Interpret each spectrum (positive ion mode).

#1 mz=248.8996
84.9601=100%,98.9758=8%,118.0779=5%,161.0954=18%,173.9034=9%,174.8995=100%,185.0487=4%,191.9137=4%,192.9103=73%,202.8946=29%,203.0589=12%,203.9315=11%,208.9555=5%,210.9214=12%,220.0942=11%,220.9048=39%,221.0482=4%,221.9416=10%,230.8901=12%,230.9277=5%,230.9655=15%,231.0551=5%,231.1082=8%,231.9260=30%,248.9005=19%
Reads as inorganic or metal-containing ion. RT 1.1 min.

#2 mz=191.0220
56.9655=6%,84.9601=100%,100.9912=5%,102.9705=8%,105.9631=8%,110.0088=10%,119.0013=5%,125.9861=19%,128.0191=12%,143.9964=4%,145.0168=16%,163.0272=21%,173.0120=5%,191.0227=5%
Probably not a sample metabolite as such: calcium adduct ion, CaC5H11O5+. RT 1.1 min.

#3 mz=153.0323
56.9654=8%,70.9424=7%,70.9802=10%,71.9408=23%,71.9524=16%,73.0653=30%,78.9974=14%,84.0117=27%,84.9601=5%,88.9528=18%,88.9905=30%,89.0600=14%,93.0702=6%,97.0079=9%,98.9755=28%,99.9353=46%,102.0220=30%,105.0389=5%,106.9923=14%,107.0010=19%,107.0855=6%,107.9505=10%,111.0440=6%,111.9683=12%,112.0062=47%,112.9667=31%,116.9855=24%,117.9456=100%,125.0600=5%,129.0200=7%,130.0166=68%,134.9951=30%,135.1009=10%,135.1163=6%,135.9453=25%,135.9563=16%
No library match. No confident formula. Mass differences fit HPO3 to 73.0653. Fragments with one fitting formula: 89.0600 C4H9O2+, 73.0653 C4H9O+. RT 1.1 min.

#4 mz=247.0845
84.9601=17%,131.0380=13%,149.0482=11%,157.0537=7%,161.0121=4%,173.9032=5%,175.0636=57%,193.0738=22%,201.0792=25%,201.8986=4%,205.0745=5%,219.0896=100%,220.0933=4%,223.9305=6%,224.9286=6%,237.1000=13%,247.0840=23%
Probably not a sample metabolite as such: calcium adduct ion, CaC9H19O5+. RT 1.1 min.

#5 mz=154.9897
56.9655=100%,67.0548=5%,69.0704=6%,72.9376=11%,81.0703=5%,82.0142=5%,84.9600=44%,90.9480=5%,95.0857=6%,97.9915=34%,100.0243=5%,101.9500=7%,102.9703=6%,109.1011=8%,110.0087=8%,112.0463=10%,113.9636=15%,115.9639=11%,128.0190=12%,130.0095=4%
Probably not a sample metabolite as such: iron adduct ion, FeC4H7N2O+. A better scan would help confirm this. RT 1.1 min.

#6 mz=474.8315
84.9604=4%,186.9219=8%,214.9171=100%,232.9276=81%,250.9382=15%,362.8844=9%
Reads as inorganic or metal-containing ion. RT 1.1 min.

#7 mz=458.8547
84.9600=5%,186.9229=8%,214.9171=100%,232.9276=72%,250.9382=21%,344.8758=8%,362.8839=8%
Reads as inorganic or metal-containing ion. RT 1.1 min.

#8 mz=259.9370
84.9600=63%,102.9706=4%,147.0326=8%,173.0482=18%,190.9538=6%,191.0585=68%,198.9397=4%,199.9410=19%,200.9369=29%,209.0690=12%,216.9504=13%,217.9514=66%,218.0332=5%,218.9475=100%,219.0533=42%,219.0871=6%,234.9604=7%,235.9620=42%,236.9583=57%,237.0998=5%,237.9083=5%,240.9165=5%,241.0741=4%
Reads as inorganic or metal-containing ion. RT 1.1 min.

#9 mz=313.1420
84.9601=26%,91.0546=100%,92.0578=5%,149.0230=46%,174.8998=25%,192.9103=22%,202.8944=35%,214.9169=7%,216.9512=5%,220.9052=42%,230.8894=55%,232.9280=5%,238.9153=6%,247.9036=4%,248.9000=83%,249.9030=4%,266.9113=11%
[M+H]+ of C19H20O4: Benzyl butyl phthalate, CCCCOC(=O)c1ccccc1C(=O)OCc1ccccc1, or an isomer much like it. Much of the strong signal is not assigned to this ion. RT 1.1 min.

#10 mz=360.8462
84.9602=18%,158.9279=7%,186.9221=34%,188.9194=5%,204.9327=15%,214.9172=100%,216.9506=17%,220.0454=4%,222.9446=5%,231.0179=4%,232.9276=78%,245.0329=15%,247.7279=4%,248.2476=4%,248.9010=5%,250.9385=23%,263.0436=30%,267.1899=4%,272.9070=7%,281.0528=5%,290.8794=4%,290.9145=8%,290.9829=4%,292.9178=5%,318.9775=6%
Reads as inorganic or metal-containing ion. RT 1.1 min.

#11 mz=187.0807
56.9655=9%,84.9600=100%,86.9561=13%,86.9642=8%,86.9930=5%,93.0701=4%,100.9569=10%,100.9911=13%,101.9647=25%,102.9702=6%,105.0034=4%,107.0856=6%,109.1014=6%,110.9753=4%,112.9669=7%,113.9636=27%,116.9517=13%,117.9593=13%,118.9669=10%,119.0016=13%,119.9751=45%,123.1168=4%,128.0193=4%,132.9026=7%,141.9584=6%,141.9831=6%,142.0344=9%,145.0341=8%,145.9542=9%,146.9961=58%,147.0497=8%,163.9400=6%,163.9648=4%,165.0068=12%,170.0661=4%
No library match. No confident formula. Fragments with one fitting formula: 109.1014 C8H13+, 107.0856 C8H11+. RT 1.1 min.

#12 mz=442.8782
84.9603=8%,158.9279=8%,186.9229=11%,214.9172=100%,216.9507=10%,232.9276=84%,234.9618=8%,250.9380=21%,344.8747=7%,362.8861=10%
Reads as inorganic or metal-containing ion. RT 1.2 min.

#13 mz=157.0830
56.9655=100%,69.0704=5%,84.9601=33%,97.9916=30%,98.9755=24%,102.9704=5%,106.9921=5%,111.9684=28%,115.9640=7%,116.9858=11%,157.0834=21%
Best ion formula, uncertain: C6H14NaO3+. A better scan would help confirm this. Much of the strong signal is not assigned to this ion. RT 1.2 min.

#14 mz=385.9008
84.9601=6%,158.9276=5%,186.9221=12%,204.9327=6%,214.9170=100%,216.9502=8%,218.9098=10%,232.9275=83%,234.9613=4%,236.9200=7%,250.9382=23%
Reads as inorganic or metal-containing ion. RT 1.2 min.

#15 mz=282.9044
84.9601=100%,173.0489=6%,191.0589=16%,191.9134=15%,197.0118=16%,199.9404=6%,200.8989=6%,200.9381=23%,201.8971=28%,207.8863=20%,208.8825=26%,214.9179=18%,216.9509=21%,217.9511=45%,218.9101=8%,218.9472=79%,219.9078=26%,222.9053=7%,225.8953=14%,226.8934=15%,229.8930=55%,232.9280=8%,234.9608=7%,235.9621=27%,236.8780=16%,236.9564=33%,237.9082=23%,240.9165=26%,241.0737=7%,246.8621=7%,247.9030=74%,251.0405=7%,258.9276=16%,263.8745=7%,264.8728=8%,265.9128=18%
Reads as inorganic or metal-containing ion. RT 1.2 min.

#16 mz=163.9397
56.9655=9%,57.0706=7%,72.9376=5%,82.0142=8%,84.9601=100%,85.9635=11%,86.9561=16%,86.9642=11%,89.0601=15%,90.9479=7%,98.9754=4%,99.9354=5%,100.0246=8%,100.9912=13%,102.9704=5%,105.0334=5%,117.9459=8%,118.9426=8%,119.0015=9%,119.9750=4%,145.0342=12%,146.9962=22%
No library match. No confident formula. RT 1.2 min.

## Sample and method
Listed for the study as a whole: Bacteria, Fungi
Mass spectrometer: Q Exactive Plus
This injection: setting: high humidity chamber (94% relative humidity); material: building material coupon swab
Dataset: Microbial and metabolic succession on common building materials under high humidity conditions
